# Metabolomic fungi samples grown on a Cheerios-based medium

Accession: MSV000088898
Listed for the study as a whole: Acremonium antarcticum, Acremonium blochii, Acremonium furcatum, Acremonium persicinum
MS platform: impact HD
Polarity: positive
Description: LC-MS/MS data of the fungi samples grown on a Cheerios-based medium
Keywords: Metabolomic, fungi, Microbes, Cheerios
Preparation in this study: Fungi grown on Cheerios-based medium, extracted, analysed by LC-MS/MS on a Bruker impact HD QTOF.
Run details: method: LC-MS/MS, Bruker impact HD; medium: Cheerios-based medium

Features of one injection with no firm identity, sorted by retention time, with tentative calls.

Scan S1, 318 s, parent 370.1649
major [> 50 %]: [370.165 [C21H24NO5+ (precursor)]]
moderate [10–50 %]: [298.071 / 299.079 [C16H13NO5+•] / 355.142 [C20H21NO5+•]]
minor [≤ 10 %]: [109.102 / 123.081 / 253.072 [C15H11NO3+•] / 257.065 / 270.078 / 281.068 [C16H11NO4+•] / 300.083 / 301.089 / 327.146 [C19H21NO4+•] / 356.145]
Identity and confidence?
Tentative composition C21H24NO5+. (p = 0.89)

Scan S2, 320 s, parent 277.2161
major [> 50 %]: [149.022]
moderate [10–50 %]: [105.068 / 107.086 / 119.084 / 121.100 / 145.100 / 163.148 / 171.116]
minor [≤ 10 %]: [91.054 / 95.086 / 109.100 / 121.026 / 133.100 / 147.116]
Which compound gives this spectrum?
Ion formula C18H29O2+; adduct and structure open. Much of the strong signal is not assigned to this ion.

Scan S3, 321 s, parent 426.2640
major [> 50 %]: [196.096 [C10H14NO3+] / 214.107 [C10H16NO4+]]
moderate [10–50 %]: [140.034 [C6H6NO3+] / 161.095 [C11H13O+] / 231.175 / 239.142 [C17H19O+] / 281.153 [C19H21O2+] / 408.254]
minor [≤ 10 %]: [109.101 [C8H13+] / 123.041 / 123.080 / 197.101 / 215.112 / 282.157]
What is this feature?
Tentative composition C26H36NO4+. (p = 0.86)
